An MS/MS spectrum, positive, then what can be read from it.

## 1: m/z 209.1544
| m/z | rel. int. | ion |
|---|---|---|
| 57.071 | 1 | C4H9+ (C9H12O2 lost) |
| 69.071 | 1 | C5H9+ (C8H12O2 lost) |
| 71.050 | 1 | C4H7O+ (C9H14O lost) |
| 81.071 | 2 | C6H9+ (C7H12O2 lost) |
| 95.086 | 3 | C7H11+ (C6H10O2 lost) |
| 107.050 | 11 | C7H7O+ (C6H14O lost) |
| 107.086 | 4 | C8H11+ (C5H10O2 lost) |
| 108.053 | 11 |  |
| 109.102 | 3 | C8H13+ (C5H8O2 lost) |
| 116.972 | 16 |  |
| 121.102 | 5 | C9H13+ (C4H8O2 lost) |
| 125.097 | 1 | C8H13O+ (C5H8O lost) |
| 131.086 | 2 | C10H11+ (C3H10O2 lost) |
| 135.117 | 3 | C10H15+ (C3H6O2 lost) |
| 145.101 | 1 | C11H13+ (C2H8O2 lost) |
| 149.097 | 4 | C10H13O+ (C3H8O lost) |
| 153.092 | 3 | C9H13O2+ (C4H8 lost) |
| 163.112 | 2 | C11H15O+ (C2H6O lost) |
| 191.106 | 2 |  |
| 191.144 | 1 | C13H19O+ (H2O lost) |
| 191.180 | 3 |  |
| 209.154 | 100 | C13H21O2+ precursor |
Annotation?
Composition C13H21O2+; not identified further. tR 19.6 min.

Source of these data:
Organism or sample type: Mus musculus
Instrument: Q-Exactive
Study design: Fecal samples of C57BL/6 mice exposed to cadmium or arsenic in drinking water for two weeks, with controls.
Medium: drinking water
Method: nanoLC Q-Exactive positive DDA
Time: 2 weeks exposure
Strain: C57BL/6
Material: feces
Data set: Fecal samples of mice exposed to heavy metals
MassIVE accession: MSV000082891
